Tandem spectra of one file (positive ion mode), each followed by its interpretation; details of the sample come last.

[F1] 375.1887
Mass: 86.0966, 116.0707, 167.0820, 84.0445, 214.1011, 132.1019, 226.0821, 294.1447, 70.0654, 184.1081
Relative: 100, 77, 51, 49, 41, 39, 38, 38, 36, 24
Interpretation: C15H27N4O7+; most likely C15H26N4O7 as [M+H]+. No structure assigned. Confidence 0.85. Elutes at 0.7 min.
Fragment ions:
- 70.0654: C4H8N+
- 84.0445: C4H6NO+
- 86.0966: C5H12N+
- 116.0707: C5H10NO2+
- 132.1019: C6H14NO2+
- 167.0820: C8H11N2O2+
- 184.1081: C8H14N3O2+
- 226.0821: C9H12N3O4+
- 294.1447: C14H20N3O4+ (loss of CH7NO3)

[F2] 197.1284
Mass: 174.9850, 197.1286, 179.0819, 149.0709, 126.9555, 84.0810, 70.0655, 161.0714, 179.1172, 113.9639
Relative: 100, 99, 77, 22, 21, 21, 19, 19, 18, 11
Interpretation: Ion formula probably C10H17N2O2+. Possibly formed in the source. Elutes at 0.7 min.

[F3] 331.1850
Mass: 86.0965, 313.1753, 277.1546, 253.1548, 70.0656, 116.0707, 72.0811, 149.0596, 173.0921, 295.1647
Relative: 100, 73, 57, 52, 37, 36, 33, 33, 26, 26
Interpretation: Ion formula probably C15H27N2O6+. This scan alone may not settle the call. Confidence 0.66. Elutes at 0.9 min.
Fragment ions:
- 70.0656: C4H8N+
- 72.0811: C4H10N+
- 86.0965: C5H12N+
- 116.0707: C5H10NO2+
- 149.0596: C9H9O2+
- 173.0921: C7H13N2O3+
- 253.1548: C13H21N2O3+ (loss of C2H6O3)
- 277.1546: C15H21N2O3+ (loss of 3 H2O)
- 295.1647: C15H23N2O4+ (loss of 2 H2O)
- 313.1753: C15H25N2O5+ (loss of H2O)

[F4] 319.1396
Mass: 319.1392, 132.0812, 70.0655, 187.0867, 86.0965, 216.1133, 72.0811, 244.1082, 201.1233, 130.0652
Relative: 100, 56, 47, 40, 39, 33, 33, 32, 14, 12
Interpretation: [M+H]+ of C15H18N4O4; a weak lead is NCC(=O)NC(Cc1c[nH]c2ccccc12)C(=O)NCC(=O)O or something close to it. Confidence 0.51. Elutes at 1.3 min.
Fragment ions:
- 70.0655: C4H8N+
- 72.0811: C4H10N+
- 86.0965: C5H12N+
- 130.0652: C9H8N+
- 132.0812: C9H10N+
- 187.0867: C11H11N2O+
- 216.1133: C12H14N3O+
- 244.1082: C13H14N3O2+ (loss of C2H5NO2)
- 319.1392: precursor
Chance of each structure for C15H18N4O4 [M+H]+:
- NCC(=O)NC(Cc1c[nH]c2ccccc12)C(=O)NCC(=O)O (0.51)
- none of these (0.49)

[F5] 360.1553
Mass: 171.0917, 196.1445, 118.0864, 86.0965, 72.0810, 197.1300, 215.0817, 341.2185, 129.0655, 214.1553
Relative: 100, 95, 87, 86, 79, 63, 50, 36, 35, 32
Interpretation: C18H22N3O5+; most likely C18H21N3O5 as [M+H]+. No structure assigned. This scan alone may not settle the call. Confidence 0.81. Elutes at 1.5 min.
Fragment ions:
- 72.0810: C4H10N+
- 86.0965: C5H12N+
- 118.0864: C5H12NO2+
- 129.0655: C5H9N2O2+
- 171.0917: C11H11N2+
- 196.1445: C10H18N3O+
- 215.0817: C12H11N2O2+

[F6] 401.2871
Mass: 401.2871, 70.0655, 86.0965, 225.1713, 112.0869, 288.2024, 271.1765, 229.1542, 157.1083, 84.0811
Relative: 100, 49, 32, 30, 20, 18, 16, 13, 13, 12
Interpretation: C18H37N6O4+; most likely C18H36N6O4 as [M+H]+. No structure assigned. Class: Polypeptides. Confidence 0.96. Elutes at 2.0 min.
Fragment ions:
- 70.0655: C4H8N+
- 84.0811: C5H10N+
- 86.0965: C5H12N+
- 112.0869: C5H10N3+
- 157.1083: C6H13N4O+
- 225.1713: C11H21N4O+
- 229.1542: C11H21N2O3+
- 271.1765: C12H23N4O3+
- 288.2024: C12H26N5O3+
- 401.2871: precursor
Chance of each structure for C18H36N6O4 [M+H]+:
- Arg-Ile-Ile, CCC(C)C(NC(=O)C(NC(=O)C(N)CCCN=C(N)N)C(C)CC)C(=O)O (0.08)
- Arg-Ile-Leu, CCC(C)C(NC(=O)C(N)CCCN=C(N)N)C(=O)NC(CC(C)C)C(=O)O (0.04)
- Arg-Leu-Ile, CCC(C)C(NC(=O)C(CC(C)C)NC(=O)C(N)CCCN=C(N)N)C(=O)O (0.04)
- none of these (0.84)

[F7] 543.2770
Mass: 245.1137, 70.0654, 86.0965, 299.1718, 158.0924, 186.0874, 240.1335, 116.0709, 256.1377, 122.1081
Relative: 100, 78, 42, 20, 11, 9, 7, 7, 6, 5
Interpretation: Ion formula probably C23H39N6O9+. Confidence 0.71. Elutes at 2.0 min.
Fragment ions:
- 70.0654: C4H8N+
- 86.0965: C5H12N+
- 116.0709: C5H10NO2+
- 158.0924: C6H12N3O2+
- 186.0874: C7H12N3O3+
- 240.1335: C11H18N3O3+
- 299.1718: C13H23N4O4+
Chance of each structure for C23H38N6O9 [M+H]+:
- CC(C)CC(NC(=O)C(C)NC(=O)C(N)CC(N)=O)C(=O)N1CCCC1C(=O)NC(CCC(=O)O)C(=O)O (0.39)
- none of these (0.61)

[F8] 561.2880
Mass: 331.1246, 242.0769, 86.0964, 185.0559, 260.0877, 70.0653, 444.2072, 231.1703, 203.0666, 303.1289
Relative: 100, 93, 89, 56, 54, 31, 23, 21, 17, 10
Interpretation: Ion formula probably C23H41N6O10+. Confidence 0.52. Elutes at 2.2 min.
Fragment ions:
- 70.0653: C4H8N+
- 86.0964: C5H12N+
- 185.0559: C7H9N2O4+
- 231.1703: C11H23N2O3+
- 242.0769: C9H12N3O5+
- 260.0877: C9H14N3O6+
- 331.1246: C12H19N4O7+
- 444.2072: C18H30N5O8+

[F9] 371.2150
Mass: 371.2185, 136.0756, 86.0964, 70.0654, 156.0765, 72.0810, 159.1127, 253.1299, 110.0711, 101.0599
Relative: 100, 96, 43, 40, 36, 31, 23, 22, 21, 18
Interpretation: Small ions: 156.0765 C6H10N3O2+, 110.0711 C5H8N3+, 101.0599 C5H9O2+, 86.0964 C5H12N+, 72.0810 C4H10N+, 70.0654 C4H8N+. No formula scored well. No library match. Elutes at 2.3 min.

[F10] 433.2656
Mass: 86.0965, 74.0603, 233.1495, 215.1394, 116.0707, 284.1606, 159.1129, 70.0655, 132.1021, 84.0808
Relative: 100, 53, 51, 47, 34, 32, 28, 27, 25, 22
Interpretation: C19H37N4O7+; most likely C19H36N4O7 as [M+H]+. No structure assigned. Confidence 0.79. Elutes at 2.4 min.
Fragment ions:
- 70.0655: C4H8N+
- 74.0603: C3H8NO+
- 84.0808: C5H10N+
- 86.0965: C5H12N+
- 116.0707: C5H10NO2+
- 132.1021: C6H14NO2+
- 159.1129: C7H15N2O2+
- 215.1394: C10H19N2O3+
- 233.1495: C10H21N2O4+
- 284.1606: C13H22N3O4+

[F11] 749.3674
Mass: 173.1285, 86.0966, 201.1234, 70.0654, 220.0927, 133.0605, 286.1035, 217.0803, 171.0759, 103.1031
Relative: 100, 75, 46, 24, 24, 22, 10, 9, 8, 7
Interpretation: Small ions: 173.1285 C8H17N2O2+, 171.0759 C7H11N2O3+, 86.0966 C5H12N+, 70.0654 C4H8N+. No formula scored well. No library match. Elutes at 2.5 min.

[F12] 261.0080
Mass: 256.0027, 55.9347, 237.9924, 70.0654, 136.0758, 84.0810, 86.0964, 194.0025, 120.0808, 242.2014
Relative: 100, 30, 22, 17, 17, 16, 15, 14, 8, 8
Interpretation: Probably not a sample metabolite as such: iron adduct ion, FeC11H11NO3+. Confidence 0.62. Elutes at 2.6 min.

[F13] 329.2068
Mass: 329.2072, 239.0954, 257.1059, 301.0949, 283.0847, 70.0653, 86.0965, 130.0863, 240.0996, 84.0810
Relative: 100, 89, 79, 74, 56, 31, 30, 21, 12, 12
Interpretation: Small ions: 130.0863 C6H12NO2+, 86.0965 C5H12N+, 84.0810 C5H10N+, 70.0653 C4H8N+. No formula scored well. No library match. Elutes at 2.7 min.

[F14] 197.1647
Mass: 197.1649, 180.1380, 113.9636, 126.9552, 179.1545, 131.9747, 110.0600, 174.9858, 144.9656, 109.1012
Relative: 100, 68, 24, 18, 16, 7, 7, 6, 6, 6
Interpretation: C11H21N2O+; most likely C11H20N2O as [M+H]+. No structure assigned. Confidence 0.80. Elutes at 3.1 min.
Fragment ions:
- 109.1012: C8H13+ (loss of C3H8N2O)
- 110.0600: C6H8NO+ (loss of C5H13N)
- 179.1545: C11H19N2+ (loss of H2O)
- 180.1380: C11H18NO+ (loss of NH3)
- 197.1649: precursor

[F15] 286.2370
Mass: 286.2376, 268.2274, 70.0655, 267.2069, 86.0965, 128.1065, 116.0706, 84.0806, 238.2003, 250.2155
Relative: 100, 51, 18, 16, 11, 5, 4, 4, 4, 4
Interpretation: C16H32NO3+; most likely C16H31NO3 as [M+H]+. No structure assigned. Confidence 0.80. Elutes at 3.4 min.
Fragment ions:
- 70.0655: C4H8N+
- 84.0806: C5H10N+
- 86.0965: C5H12N+
- 116.0706: C5H10NO2+
- 128.1065: C7H14NO+
- 250.2155: C16H28NO+ (loss of 2 H2O)
- 268.2274: C16H30NO2+ (loss of H2O)
- 286.2376: precursor
Chance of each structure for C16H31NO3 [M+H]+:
- CC1NC(CCCCCCCCCC(=O)O)CCC1O (in silico) (0.13)
- none of these (0.87)

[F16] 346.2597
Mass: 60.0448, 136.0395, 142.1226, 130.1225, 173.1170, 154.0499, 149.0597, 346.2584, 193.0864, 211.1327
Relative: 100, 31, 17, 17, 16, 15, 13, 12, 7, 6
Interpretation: Ion formula probably C18H36NO5+. This scan alone may not settle the call. Confidence 0.82. Elutes at 3.7 min.
Fragment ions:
- 149.0597: C9H9O2+
- 154.0499: C7H8NO3+
- 173.1170: C9H17O3+
- 346.2584: precursor

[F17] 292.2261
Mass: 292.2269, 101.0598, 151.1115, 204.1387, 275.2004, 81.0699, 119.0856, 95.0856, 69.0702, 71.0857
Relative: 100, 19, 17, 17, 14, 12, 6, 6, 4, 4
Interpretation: Ion formula probably C18H30NO2+. Confidence 0.89. Elutes at 3.7 min.
Fragment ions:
- 69.0702: C5H9+
- 71.0857: C5H11+
- 81.0699: C6H9+
- 95.0856: C7H11+
- 101.0598: C5H9O2+
- 119.0856: C9H11+
- 151.1115: C10H15O+
- 204.1387: C13H18NO+ (loss of C5H12O)
- 275.2004: C18H27O2+ (loss of NH3)
- 292.2269: precursor

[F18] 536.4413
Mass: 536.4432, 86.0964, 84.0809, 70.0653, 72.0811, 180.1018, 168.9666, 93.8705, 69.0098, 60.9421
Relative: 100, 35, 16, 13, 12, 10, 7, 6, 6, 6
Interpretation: Composition C31H58N3O4+; not identified further. This scan alone may not settle the call. Confidence 0.97. Elutes at 3.8 min.
Fragment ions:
- 70.0653: C4H8N+
- 72.0811: C4H10N+
- 84.0809: C5H10N+
- 86.0964: C5H12N+
- 180.1018: C10H14NO2+
- 536.4432: precursor

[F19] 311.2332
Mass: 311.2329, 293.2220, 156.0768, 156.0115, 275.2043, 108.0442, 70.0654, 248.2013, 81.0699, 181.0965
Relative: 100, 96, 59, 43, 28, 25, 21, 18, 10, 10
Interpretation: Ion formula probably C17H31N2O3+. Confidence 0.61. Elutes at 3.9 min.
Fragment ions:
- 70.0654: C4H8N+
- 81.0699: C6H9+
- 108.0442: C6H6NO+
- 181.0965: C9H13N2O2+
- 248.2013: C16H26NO+ (loss of CH5NO2)
- 293.2220: C17H29N2O2+ (loss of H2O)
- 311.2329: precursor

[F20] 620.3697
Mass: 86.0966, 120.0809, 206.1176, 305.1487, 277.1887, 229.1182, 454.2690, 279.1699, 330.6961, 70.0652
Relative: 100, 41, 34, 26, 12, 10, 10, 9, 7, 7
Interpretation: Small ions: 120.0809 C8H10N+, 86.0966 C5H12N+, 70.0652 C4H8N+. Candidate ion formulas, none certain: C36H50N3O6+ (score 0.24, explains 76%). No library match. Elutes at 4.0 min.

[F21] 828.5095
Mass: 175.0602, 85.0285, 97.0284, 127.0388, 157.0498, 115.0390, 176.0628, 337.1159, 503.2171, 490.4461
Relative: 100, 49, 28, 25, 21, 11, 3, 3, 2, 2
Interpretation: C43H74NO14+; most likely C43H70O14 as [M+NH4]+. No structure assigned. Confidence 0.88. Elutes at 5.1 min.
Fragment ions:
- 85.0285: C4H5O2+
- 97.0284: C5H5O2+
- 115.0390: C5H7O3+
- 127.0388: C6H7O3+
- 157.0498: C7H9O4+
- 175.0602: C7H11O5+

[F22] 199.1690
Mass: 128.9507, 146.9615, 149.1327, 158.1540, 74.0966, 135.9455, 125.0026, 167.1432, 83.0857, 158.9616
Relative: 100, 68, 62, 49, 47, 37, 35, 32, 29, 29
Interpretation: Composition C12H23O2+; not identified further. This scan alone may not settle the call. Much of the strong signal is not assigned to this ion. Elutes at 5.3 min.

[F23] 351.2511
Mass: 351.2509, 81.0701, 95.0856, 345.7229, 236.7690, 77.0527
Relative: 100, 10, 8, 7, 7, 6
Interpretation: Ion formula probably C21H35O4+. Possibly formed in the source. Elutes at 5.7 min.

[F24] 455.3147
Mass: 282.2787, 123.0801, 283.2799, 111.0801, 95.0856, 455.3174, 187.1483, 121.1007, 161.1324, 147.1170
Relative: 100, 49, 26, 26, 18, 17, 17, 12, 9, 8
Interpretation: Ion formula probably C29H43O4+. Elutes at 5.9 min.

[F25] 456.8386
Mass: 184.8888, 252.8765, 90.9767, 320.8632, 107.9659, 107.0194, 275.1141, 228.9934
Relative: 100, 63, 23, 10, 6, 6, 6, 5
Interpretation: Reads as inorganic or metal-containing ion. Confidence 0.80. Elutes at 8.2 min.

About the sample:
Source: Mus musculus
Acquired on: Q Exactive
Preparation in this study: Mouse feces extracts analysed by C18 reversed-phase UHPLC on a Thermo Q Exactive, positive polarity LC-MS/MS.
Genotype: Fpr1 knockout
Medium: normal chow diet
Material: feces
Project: SEED - Fpr1
